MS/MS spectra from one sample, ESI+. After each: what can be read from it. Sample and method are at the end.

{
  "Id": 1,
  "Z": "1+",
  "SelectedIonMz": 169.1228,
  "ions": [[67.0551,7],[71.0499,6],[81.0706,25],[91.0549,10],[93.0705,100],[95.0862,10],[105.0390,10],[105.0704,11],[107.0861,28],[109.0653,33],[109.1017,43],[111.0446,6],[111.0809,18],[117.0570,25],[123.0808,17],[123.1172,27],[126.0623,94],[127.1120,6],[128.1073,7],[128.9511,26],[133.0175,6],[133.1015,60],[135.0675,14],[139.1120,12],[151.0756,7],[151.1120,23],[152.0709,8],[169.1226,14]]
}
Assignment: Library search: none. No confident formula. Fragments with one fitting formula: 151.1120 C10H15O+, 139.1120 C9H15O+, 128.1073 C7H14NO+, 127.1120 C8H15O+, 123.1172 C9H15+, 123.0808 C8H11O+, 111.0809 C7H11O+, 111.0446 C6H7O2+, 109.1017 C8H13+, 109.0653 C7H9O+, 107.0861 C8H11+, 95.0862 C7H11+, 93.0705 C7H9+. RT 1609 s.

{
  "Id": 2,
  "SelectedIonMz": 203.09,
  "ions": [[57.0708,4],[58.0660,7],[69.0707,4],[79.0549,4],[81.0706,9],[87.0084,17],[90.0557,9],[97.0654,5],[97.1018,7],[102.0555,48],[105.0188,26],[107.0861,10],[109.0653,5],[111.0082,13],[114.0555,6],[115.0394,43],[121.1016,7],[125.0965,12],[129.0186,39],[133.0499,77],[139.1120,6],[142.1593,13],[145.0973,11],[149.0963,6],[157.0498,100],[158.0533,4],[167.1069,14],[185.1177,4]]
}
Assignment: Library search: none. No confident formula. Fragments with one fitting formula: 157.0498 C7H9O4+, 149.0963 C10H13O+, 145.0973 C6H13N2O2+, 133.0499 C5H9O4+, 129.0186 C5H5O4+, 125.0965 C8H13O+, 115.0394 C5H7O3+, 105.0188 C3H5O4+. RT 1610 s.

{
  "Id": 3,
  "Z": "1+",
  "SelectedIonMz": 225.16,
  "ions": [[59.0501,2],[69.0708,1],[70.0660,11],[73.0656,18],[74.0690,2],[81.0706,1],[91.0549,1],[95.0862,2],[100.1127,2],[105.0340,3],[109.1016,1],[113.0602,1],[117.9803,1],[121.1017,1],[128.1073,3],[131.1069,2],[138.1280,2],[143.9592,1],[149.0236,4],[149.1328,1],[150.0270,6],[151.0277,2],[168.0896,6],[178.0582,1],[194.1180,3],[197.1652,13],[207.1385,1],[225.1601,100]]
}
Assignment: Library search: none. No confident formula. Fragments with one fitting formula: 149.1328 C11H17+, 138.1280 C9H16N+, 131.1069 C7H15O2+, 128.1073 C7H14NO+, 121.1017 C9H13+, 113.0602 C6H9O2+, 109.1016 C8H13+, 100.1127 C6H14N+. RT 1610 s.

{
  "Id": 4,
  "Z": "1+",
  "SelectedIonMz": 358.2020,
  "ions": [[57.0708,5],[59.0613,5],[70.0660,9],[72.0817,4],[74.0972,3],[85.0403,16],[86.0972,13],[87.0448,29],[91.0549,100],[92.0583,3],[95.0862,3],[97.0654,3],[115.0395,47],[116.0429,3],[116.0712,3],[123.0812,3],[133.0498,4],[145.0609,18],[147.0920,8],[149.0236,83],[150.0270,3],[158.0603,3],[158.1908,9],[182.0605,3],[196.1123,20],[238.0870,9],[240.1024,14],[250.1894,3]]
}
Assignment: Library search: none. No confident formula. Fragments with one fitting formula: 158.1908 C10H24N+, 147.0920 C9H11N2+, 145.0609 C5H9N2O3+, 115.0395 C5H7O3+. RT 1613 s.

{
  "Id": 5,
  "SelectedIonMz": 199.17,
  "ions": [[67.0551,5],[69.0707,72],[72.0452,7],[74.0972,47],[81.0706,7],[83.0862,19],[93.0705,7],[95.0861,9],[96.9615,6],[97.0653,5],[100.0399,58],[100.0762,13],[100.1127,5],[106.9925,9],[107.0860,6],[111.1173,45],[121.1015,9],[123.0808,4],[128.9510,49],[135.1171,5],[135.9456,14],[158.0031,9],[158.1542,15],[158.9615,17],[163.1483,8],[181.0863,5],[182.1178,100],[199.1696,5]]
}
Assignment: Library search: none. No confident formula. Fragments with one fitting formula: 158.1542 C9H20NO+, 111.1173 C8H15+, 97.0653 C6H9O+, 95.0861 C7H11+. RT 1615 s.

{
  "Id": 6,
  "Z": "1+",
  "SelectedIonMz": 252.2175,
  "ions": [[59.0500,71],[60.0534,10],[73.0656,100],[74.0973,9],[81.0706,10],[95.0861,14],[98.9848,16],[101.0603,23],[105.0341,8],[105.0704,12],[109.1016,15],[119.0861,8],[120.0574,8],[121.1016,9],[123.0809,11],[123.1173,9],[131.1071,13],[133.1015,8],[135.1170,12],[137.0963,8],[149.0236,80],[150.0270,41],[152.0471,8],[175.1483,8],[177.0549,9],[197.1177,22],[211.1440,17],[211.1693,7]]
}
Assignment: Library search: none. No confident formula. RT 1617 s.

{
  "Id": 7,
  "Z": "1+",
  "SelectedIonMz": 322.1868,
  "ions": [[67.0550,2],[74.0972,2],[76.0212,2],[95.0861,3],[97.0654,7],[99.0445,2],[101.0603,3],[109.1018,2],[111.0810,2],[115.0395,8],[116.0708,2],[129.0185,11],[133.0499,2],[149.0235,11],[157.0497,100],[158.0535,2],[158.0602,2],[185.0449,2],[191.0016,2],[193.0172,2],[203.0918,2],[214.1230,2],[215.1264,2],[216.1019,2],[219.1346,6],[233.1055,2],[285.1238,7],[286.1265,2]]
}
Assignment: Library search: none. No confident formula. Fragments with one fitting formula: 115.0395 C5H7O3+, 97.0654 C6H9O+. RT 1619 s.

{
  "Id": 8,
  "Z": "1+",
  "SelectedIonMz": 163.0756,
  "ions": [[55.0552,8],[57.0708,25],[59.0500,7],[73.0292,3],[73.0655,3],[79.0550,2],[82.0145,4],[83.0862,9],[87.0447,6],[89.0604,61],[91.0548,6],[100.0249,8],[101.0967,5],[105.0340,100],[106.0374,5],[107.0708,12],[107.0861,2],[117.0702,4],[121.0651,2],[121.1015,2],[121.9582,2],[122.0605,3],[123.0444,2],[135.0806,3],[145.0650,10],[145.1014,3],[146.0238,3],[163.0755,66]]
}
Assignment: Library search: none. No confident formula. Fragments with one fitting formula: 91.0548 C7H7+. RT 1620 s.

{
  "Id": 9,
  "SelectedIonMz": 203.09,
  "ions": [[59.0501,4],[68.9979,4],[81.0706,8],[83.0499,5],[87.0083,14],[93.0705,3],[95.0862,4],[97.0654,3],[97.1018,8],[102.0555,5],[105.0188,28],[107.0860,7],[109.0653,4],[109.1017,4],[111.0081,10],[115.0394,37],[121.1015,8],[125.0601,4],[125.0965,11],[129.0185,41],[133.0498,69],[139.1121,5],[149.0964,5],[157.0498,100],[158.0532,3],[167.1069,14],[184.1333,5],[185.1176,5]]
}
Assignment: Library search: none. No confident formula. Fragments with one fitting formula: 157.0498 C7H9O4+, 133.0498 C5H9O4+, 129.0185 C5H5O4+, 125.0965 C8H13O+, 115.0394 C5H7O3+, 105.0188 C3H5O4+, 97.1018 C7H13+. RT 1630 s.

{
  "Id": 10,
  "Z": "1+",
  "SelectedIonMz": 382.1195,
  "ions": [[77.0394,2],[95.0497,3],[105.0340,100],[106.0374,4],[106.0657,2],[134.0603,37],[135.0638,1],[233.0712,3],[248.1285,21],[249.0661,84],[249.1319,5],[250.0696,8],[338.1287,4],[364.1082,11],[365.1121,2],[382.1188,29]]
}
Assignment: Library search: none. No confident formula. RT 1646 s.

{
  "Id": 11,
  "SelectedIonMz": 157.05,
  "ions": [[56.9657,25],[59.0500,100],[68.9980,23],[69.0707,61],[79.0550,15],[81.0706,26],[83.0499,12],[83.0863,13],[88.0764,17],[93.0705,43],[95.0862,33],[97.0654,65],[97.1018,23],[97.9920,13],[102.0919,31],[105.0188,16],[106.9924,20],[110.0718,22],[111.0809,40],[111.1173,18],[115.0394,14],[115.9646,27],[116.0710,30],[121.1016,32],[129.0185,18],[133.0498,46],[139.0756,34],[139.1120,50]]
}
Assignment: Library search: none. No confident formula. Fragments with one fitting formula: 129.0185 C5H5O4+, 115.0394 C5H7O3+, 105.0188 C3H5O4+, 97.0654 C6H9O+. RT 1649 s.

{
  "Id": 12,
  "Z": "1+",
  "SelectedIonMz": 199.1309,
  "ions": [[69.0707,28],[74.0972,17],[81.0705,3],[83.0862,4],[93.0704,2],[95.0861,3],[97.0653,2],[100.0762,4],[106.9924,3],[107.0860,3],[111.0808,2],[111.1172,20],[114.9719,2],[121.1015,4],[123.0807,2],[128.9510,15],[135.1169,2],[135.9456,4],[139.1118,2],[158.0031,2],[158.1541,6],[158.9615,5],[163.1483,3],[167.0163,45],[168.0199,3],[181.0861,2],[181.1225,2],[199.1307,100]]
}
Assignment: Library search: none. No confident formula. RT 1650 s.

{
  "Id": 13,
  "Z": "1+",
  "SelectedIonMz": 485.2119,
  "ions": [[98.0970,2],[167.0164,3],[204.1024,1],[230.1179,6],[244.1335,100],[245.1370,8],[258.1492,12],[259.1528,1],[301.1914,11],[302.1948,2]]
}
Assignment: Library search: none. No confident formula. RT 1650 s.

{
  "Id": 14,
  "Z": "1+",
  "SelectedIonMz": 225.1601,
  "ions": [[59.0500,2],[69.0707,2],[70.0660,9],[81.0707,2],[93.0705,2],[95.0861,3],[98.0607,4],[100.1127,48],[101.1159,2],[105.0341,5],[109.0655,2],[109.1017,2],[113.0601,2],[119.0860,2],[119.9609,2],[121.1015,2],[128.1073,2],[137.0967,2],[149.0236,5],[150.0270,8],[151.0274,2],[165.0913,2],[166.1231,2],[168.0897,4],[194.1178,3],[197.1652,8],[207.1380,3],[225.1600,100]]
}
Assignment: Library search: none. No confident formula. Fragments with one fitting formula: 165.0913 C10H13O2+, 100.1127 C6H14N+, 98.0607 C5H8NO+, 95.0861 C7H11+. RT 1652 s.

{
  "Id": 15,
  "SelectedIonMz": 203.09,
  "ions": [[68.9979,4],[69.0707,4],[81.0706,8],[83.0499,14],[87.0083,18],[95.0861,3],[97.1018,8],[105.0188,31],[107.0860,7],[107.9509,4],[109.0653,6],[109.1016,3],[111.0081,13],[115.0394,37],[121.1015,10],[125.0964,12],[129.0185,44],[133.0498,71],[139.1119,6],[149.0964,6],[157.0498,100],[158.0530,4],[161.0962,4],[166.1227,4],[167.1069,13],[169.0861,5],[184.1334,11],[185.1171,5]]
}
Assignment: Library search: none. No confident formula. Fragments with one fitting formula: 157.0498 C7H9O4+, 149.0964 C10H13O+, 133.0498 C5H9O4+, 129.0185 C5H5O4+, 125.0964 C8H13O+, 115.0394 C5H7O3+, 109.0653 C7H9O+, 105.0188 C3H5O4+. RT 1653 s.

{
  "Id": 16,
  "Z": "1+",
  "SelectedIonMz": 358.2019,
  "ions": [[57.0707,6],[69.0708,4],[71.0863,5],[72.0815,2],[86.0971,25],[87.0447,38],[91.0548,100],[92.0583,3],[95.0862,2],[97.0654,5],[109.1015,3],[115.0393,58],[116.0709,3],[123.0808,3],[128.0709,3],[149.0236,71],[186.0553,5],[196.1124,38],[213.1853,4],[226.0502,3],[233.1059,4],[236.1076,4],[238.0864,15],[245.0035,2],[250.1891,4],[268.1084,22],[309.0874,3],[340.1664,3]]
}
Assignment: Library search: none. No confident formula. Fragments with one fitting formula: 115.0393 C5H7O3+, 91.0548 C7H7+, 87.0447 C4H7O2+, 86.0971 C5H12N+. Often a marker: 91.0548 (benzyl or tropylium), 86.0971 (leucine or isoleucine immonium); isomers are possible. RT 1654 s.

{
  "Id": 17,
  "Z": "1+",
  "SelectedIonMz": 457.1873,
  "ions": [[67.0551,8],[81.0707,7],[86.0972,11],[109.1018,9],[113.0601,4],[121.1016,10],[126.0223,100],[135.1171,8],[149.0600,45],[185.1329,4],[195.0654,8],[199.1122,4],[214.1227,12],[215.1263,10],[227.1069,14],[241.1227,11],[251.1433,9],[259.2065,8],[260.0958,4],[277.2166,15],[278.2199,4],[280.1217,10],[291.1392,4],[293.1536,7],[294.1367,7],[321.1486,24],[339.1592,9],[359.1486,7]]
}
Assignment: Reads as calcium adduct ion (CaC16H35NO11+). RT 1657 s.

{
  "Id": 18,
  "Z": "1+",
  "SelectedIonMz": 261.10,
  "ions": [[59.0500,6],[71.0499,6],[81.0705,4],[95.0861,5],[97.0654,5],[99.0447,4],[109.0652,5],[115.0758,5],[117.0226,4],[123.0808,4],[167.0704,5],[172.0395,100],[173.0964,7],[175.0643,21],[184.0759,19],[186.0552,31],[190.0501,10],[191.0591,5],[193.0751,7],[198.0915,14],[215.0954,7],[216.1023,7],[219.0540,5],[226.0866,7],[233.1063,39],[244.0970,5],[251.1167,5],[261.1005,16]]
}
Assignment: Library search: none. No confident formula. Fragments with one fitting formula: 115.0758 C6H11O2+, 95.0861 C7H11+. RT 1659 s.

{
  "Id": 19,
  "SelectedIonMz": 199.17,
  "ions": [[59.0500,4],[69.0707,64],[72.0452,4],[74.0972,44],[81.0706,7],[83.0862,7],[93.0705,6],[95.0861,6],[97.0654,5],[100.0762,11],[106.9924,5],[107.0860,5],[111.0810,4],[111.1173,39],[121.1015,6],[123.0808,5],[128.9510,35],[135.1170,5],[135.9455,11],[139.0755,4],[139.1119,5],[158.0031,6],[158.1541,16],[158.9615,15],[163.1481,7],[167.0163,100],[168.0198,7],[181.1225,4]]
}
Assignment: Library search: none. No confident formula. Fragments with one fitting formula: 158.1541 C9H20NO+, 111.1173 C8H15+, 95.0861 C7H11+. RT 1661 s.

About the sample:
Organism or sample type: Aspergillus terreus
Instrument: Q Exactive
Title: FAC-MS A terreus
Accession: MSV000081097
